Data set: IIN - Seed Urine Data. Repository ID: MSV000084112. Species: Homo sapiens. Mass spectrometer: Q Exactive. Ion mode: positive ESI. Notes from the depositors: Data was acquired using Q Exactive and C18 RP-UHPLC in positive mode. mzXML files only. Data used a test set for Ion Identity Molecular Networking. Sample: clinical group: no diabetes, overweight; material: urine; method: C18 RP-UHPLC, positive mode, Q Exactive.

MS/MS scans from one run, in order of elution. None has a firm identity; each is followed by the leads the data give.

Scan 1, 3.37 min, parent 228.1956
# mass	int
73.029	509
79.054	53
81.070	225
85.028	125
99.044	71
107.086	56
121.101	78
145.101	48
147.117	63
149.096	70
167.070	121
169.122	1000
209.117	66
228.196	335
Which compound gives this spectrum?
C13H26NO2+; most likely C13H26NO2 as [M]+. No structure assigned.
Peak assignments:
73.029: C3H5O2+
79.054: C6H7+
81.070: C6H9+
85.028: C4H5O2+
99.044: C5H7O2+
107.086: C8H11+
121.101: C9H13+
147.117: C11H15+ loss of C2H11NO2
169.122: C10H17O2+ loss of C3H9N
228.196: precursor

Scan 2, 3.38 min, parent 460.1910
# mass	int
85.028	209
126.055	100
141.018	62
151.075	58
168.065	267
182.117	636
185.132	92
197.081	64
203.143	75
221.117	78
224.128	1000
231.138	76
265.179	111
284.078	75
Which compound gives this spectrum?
By mass alone: 168.065 C8H10NO3+, 126.055 C6H8NO2+, 85.028 C4H5O2+. Tentative formulas, best first: C19H30N3O10+, score 0.19.

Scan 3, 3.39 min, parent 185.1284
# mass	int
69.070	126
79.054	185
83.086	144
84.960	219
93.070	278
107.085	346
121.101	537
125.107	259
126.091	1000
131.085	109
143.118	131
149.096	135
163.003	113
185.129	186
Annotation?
Tentatively N-[3-(2-oxopyrrolidin-1-yl)propyl]acetamide, CC(=O)NCCCN1CCCC1=O or a related isomer (C9H16N2O2, [M+H]+).
Peak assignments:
69.070: C5H9+
79.054: C6H7+
83.086: C6H11+
93.070: C7H9+ loss of C2H8N2O2
107.085: C8H11+ loss of CH6N2O2
125.107: C7H13N2+ loss of C2H4O2
126.091: C7H12NO+ loss of C2H5NO
143.118: C7H15N2O+ loss of C2H2O
185.129: precursor
Structure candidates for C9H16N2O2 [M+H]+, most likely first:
0.26 N-[3-(2-oxopyrrolidin-1-yl)propyl]acetamide, CC(=O)NCCCN1CCCC1=O
0.74 other

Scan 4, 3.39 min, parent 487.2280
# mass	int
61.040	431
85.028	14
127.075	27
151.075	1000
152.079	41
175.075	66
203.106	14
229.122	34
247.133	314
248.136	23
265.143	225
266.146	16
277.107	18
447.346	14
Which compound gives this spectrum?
Best ion formula, uncertain: C22H35N2O10+. Another ion of the same compound would help confirm this.
Peak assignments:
151.075: C9H11O2+
175.075: C11H11O2+
247.133: C15H19O3+
265.143: C15H21O4+

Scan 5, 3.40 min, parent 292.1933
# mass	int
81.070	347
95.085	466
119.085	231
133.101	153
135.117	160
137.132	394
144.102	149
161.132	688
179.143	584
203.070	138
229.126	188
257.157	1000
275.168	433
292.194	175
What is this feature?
Mass differences fit NH3 to 275.168, H2O + NH3 to 257.157. Tentative formulas, best first: C14H30NO3S+, score 0.83. If C14H30NO3S+: peaks explained: 275.168 C14H27O3S+, 257.157 C14H25O2S+, 229.126 C12H21O2S+, 179.143 C12H19O+, 161.132 C12H17+, 144.102 C7H14NO2+, 137.132 C10H17+, 135.117 C10H15+, 133.101 C10H13+, 119.085 C9H11+, 95.085 C7H11+, 81.070 C6H9+.

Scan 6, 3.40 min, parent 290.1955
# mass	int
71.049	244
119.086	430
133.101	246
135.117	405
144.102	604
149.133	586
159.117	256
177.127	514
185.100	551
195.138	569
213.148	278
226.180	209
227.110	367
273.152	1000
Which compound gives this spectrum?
Best ion formula, uncertain: C14H28NO5+. This scan alone may not settle the call.
Peak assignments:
71.049: C4H7O+
119.086: C9H11+
133.101: C10H13+
135.117: C10H15+
149.133: C11H17+
159.117: C12H15+
177.127: C12H17O+
195.138: C12H19O2+ loss of C2H9NO3
213.148: C12H21O3+ loss of C2H7NO2
226.180: C13H24NO2+ loss of CH2O2 + H2O

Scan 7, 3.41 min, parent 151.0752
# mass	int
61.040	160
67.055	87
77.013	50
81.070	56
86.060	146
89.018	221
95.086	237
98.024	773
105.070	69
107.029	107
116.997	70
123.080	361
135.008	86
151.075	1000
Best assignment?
Composition C9H11O2+; not identified further.

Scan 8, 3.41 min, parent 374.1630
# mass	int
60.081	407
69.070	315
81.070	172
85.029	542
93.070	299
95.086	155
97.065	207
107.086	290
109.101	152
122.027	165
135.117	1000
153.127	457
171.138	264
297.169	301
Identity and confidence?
Composition C17H28NO6S+; not identified further. This scan alone may not settle the call.
Peak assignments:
60.081: C3H10N+
69.070: C5H9+
81.070: C6H9+
85.029: C4H5O2+
93.070: C7H9+
95.086: C7H11+
97.065: C6H9O+
107.086: C8H11+
109.101: C8H13+
122.027: C3H8NO2S+
135.117: C10H15+
153.127: C10H17O+
171.138: C10H19O2+
297.169: C16H25O5+ loss of CH3NOS

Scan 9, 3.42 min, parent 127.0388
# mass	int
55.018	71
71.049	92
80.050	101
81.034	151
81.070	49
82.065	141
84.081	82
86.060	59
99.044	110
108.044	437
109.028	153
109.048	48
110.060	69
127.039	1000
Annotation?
Mass differences fit H2O to 109.028, CO to 99.044, CH2O2 to 81.034. By mass alone: 109.028 C6H5O2+, 99.044 C5H7O2+, 81.034 C5H5O+, 71.049 C4H7O+, 55.018 C3H3O+.

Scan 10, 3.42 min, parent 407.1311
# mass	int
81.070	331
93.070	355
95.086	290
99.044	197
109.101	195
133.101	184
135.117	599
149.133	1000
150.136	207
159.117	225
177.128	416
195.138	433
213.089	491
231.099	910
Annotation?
C18H24NaO9+; most likely C18H24O9 as [M+Na]+. No structure assigned.
Peak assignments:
81.070: C6H9+
93.070: C7H9+
95.086: C7H11+
99.044: C5H7O2+
109.101: C8H13+
133.101: C10H13+
135.117: C10H15+
149.133: C11H17+
159.117: C12H15+
177.128: C12H17O+
195.138: C12H19O2+
213.089: C12H14NaO2+
231.099: C12H16NaO3+

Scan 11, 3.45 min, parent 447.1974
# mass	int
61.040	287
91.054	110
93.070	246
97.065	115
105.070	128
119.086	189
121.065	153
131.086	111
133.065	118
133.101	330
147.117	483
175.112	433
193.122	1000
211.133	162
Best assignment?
By mass alone: 147.117 C11H15+, 133.101 C10H13+, 131.086 C10H11+, 121.065 C8H9O+, 119.086 C9H11+, 105.070 C8H9+, 97.065 C6H9O+, 93.070 C7H9+, 91.054 C7H7+. Tentative formulas, best first: C19H31N2O10+, score 0.44; C28H31O3S+, score 0.12.

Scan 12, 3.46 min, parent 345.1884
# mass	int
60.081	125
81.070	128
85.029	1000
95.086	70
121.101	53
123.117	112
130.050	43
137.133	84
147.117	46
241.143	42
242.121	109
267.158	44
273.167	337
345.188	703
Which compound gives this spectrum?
C15H30NaO7+; most likely C15H30O7 as [M+Na]+. No structure assigned. Another ion of the same compound would help confirm this.
Peak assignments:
81.070: C6H9+
85.029: C4H5O2+
95.086: C7H11+
121.101: C9H13+
123.117: C9H15+
137.133: C10H17+
147.117: C11H15+
241.143: C13H21O4+
267.158: C15H23O4+ loss of H7NaO3
273.167: C12H26NaO5+ loss of C3H4O2
345.188: precursor

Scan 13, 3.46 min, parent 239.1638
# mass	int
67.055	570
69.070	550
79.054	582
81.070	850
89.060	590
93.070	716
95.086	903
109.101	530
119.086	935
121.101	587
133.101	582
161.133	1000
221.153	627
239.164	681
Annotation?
Mass differences fit H2O to 221.153. By mass alone: 161.133 C12H17+, 133.101 C10H13+, 121.101 C9H13+, 119.086 C9H11+, 109.101 C8H13+, 95.086 C7H11+, 93.070 C7H9+, 89.060 C4H9O2+, 81.070 C6H9+, 79.054 C6H7+, 69.070 C5H9+, 67.055 C5H7+. Commonly read as 89.060 (polyethylene glycol unit), though other structures fit.

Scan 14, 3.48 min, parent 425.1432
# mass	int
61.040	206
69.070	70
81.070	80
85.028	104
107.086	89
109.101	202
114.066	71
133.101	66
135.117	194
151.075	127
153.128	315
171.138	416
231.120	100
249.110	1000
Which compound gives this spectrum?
Best ion formula, uncertain: C18H26NaO10+. This scan alone may not settle the call.
Peak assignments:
69.070: C5H9+
81.070: C6H9+
85.028: C4H5O2+
107.086: C8H11+
109.101: C8H13+
133.101: C10H13+
135.117: C10H15+
151.075: C9H11O2+
153.128: C10H17O+
171.138: C10H19O2+
231.120: C9H20NaO5+
249.110: C12H18NaO4+

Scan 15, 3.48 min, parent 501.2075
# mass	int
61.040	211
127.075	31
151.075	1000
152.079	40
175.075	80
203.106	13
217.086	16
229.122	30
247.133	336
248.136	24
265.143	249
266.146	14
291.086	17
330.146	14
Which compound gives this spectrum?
Tentative formulas, best first: C22H33N2O11+, score 0.57. If C22H33N2O11+: peaks explained: 265.143 C15H21O4+, 247.133 C15H19O3+, 175.075 C11H11O2+, 151.075 C9H11O2+.

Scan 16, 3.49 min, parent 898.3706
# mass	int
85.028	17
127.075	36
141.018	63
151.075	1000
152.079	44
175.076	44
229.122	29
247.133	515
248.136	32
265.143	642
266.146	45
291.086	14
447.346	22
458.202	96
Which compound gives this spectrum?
C42H60NO20+; most likely C21H28O10 as [2M+NH4]+. No structure assigned. Another ion of the same compound would help confirm this.
Peak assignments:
141.018: C6H5O4+
151.075: C9H11O2+
175.076: C11H11O2+
247.133: C15H19O3+
265.143: C15H21O4+
458.202: C21H32NO10+

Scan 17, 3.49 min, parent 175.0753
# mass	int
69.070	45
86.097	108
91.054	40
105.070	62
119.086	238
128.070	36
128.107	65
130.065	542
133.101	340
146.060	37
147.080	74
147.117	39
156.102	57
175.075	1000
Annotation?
Mass differences fit CO to 147.080. By mass alone: 130.065 C9H8N+, 128.107 C7H14NO+, 119.086 C9H11+, 105.070 C8H9+, 91.054 C7H7+, 86.097 C5H12N+, 69.070 C5H9+. Commonly read as 130.065 (indole methylene), 86.097 (leucine or isoleucine immonium), though other structures fit.

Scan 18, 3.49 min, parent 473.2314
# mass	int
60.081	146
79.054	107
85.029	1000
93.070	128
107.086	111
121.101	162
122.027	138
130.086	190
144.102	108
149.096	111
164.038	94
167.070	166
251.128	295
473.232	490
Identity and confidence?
Best ion formula, uncertain: C22H37N2O7S+.
Peak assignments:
60.081: C3H10N+
79.054: C6H7+
85.029: C4H5O2+
93.070: C7H9+
107.086: C8H11+
121.101: C9H13+
122.027: C3H8NO2S+
130.086: C6H12NO2+
144.102: C7H14NO2+
149.096: C10H13O+
164.038: C5H10NO3S+
167.070: C9H11O3+
251.128: C14H19O4+
473.232: precursor
Structure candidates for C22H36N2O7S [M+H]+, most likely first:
0.13 CCC=CCC=CC(CC(=O)OC(CC(=O)[O-])C[N+](C)(C)C)SCC(NC(C)=O)C(=O)O (in silico)
0.87 other

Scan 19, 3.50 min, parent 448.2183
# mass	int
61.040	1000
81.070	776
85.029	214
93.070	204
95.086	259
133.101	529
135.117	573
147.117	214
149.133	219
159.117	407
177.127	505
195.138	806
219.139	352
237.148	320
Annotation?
Best ion formula, uncertain: C20H34NO10+. Another ion of the same compound would help confirm this.
Peak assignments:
81.070: C6H9+
85.029: C4H5O2+
93.070: C7H9+
95.086: C7H11+
133.101: C10H13+
135.117: C10H15+
147.117: C11H15+
149.133: C11H17+
159.117: C12H15+
177.127: C12H17O+
195.138: C12H19O2+
219.139: C14H19O2+
237.148: C14H21O3+

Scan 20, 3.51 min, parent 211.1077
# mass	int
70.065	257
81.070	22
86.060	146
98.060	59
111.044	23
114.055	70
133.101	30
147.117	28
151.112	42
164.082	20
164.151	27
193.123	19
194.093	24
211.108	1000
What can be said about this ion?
Tentatively Cyclic-Pro-hyp, O=C1C2CC(O)CN2C(=O)C2CCCN12 or a related isomer (C10H14N2O3, [M+H]+).
Peak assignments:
70.065: C4H8N+
81.070: C6H9+
86.060: C4H8NO+
98.060: C5H8NO+
111.044: C6H7O2+
114.055: C5H8NO2+ loss of C5H7NO
211.108: precursor
Structure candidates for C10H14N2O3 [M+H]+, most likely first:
0.57 Cyclic-Pro-hyp, O=C1C2CC(O)CN2C(=O)C2CCCN12
0.43 other

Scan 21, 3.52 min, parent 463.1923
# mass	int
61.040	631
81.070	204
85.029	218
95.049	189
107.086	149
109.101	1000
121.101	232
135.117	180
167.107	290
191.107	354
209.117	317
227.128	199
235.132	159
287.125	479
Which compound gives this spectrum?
Tentative formulas, best first: C19H31N2O11+, score 0.66; C20H35N2O6S2+, score 0.08. If right, neutral C19H30N2O11, [M+H]+. If C19H31N2O11+: peaks explained: 287.125 C12H19N2O6+, 235.132 C14H19O3+, 227.128 C12H19O4+, 209.117 C12H17O3+, 191.107 C12H15O2+, 167.107 C10H15O2+, 135.117 C10H15+, 121.101 C9H13+, 109.101 C8H13+, 107.086 C8H11+, 95.049 C6H7O+, 85.029 C4H5O2+, 81.070 C6H9+.

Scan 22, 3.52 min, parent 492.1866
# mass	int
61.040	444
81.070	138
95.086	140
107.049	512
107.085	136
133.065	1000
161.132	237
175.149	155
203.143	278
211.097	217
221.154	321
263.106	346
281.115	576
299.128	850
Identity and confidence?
Tentatively Enterolactone 3''-glucuronide, O=C1OCC(Cc2cccc(OC3OC(C(=O)O)C(O)C(O)C3O)c2)C1Cc1cccc(O)c1 or a related isomer (C24H26O10, [M+NH4]+).
Peak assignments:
81.070: C6H9+
95.086: C7H11+
107.049: C7H7O+
107.085: C8H11+
133.065: C9H9O+
161.132: C12H17+
175.149: C13H19+
203.143: C14H19O+
211.097: C11H15O4+
221.154: C14H21O2+
263.106: C18H15O2+
299.128: C18H19O4+
Structure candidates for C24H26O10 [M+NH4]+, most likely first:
0.07 Enterolactone 3''-glucuronide, O=C1OCC(Cc2cccc(OC3OC(C(=O)O)C(O)C(O)C3O)c2)C1Cc1cccc(O)c1
0.07 Enterolactone 3'-glucuronide, O=C1OCC(Cc2cccc(O)c2)C1Cc1cccc(OC2OC(C(=O)O)C(O)C(O)C2O)c1
0.86 other

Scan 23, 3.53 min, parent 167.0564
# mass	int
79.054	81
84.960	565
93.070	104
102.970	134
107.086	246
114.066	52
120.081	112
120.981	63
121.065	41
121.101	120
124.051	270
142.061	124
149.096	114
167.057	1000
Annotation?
C6H7N4O2+; most likely C6H6N4O2 as [M+H]+. No structure assigned. Much of the strong signal is not assigned to this ion.

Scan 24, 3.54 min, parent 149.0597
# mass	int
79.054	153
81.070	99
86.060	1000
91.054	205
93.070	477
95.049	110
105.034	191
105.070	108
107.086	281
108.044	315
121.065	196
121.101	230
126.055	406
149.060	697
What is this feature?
Composition C9H9O2+; not identified further.

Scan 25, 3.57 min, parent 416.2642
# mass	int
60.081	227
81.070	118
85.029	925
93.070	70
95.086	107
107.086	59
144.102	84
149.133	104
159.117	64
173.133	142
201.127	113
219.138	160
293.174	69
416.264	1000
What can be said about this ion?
C21H38NO7+; most likely C21H37NO7 as [M+H]+. No structure assigned.
Peak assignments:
60.081: C3H10N+
81.070: C6H9+
85.029: C4H5O2+
93.070: C7H9+
95.086: C7H11+
107.086: C8H11+
144.102: C7H14NO2+
149.133: C11H17+
159.117: C12H15+
173.133: C13H17+
201.127: C14H17O+
219.138: C14H19O2+
416.264: precursor

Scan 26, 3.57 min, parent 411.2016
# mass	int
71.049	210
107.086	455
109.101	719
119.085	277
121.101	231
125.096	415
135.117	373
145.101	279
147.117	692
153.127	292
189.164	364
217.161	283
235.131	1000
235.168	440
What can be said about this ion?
Best ion formula, uncertain: C21H31O8+.
Peak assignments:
71.049: C4H7O+
107.086: C8H11+
109.101: C8H13+
119.085: C9H11+
121.101: C9H13+
125.096: C8H13O+
135.117: C10H15+
145.101: C11H13+
147.117: C11H15+
153.127: C10H17O+
189.164: C14H21+

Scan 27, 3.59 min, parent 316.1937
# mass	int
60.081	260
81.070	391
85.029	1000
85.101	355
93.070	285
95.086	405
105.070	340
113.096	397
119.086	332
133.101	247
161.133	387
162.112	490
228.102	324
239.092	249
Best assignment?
Best ion formula, uncertain: C16H30NO3S+.
Peak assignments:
81.070: C6H9+
85.029: C4H5O2+
85.101: C6H13+
93.070: C7H9+
95.086: C7H11+
105.070: C8H9+
113.096: C7H13O+
119.086: C9H11+
133.101: C10H13+
161.133: C12H17+
162.112: C7H16NO3+

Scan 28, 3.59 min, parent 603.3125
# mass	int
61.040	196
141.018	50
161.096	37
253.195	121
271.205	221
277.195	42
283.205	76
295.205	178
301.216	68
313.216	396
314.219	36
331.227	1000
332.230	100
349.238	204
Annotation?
Tentative formulas, best first: C28H47N2O12+, score 0.23.

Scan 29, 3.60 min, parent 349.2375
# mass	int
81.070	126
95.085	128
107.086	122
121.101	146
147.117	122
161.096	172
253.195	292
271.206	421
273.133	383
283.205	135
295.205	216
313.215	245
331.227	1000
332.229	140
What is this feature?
Tentatively Alfadolone, CC12CC(=O)C3C(CCC4CC(O)CCC43C)C1CCC2C(=O)CO (C21H32O4, [M+H]+).
Peak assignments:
81.070: C6H9+
95.085: C7H11+
107.086: C8H11+
121.101: C9H13+
147.117: C11H15+
161.096: C11H13O+
253.195: C19H25+ loss of C2H8O4
271.206: C19H27O+ loss of C2H6O3
283.205: C20H27O+ loss of CH6O3
295.205: C21H27O+ loss of 3 H2O
313.215: C21H29O2+ loss of 2 H2O
331.227: C21H31O3+ loss of H2O
Structure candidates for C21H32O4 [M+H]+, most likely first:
0.52 Alfadolone, CC12CC(=O)C3C(CCC4CC(O)CCC43C)C1CCC2C(=O)CO
0.19 CC(=O)C1(O)CCC2C3CCC4CC(O)CCC4(C)C3C(=O)CC21C
0.05 CC12CCC3C(CCC4=CC(=O)CC(O)C43C)C1CCC2C(O)CO
0.03 CC(=O)C1CCC2C3CCC4CC(O)C(O)CC4(C)C3C(=O)CC12C
0.21 other
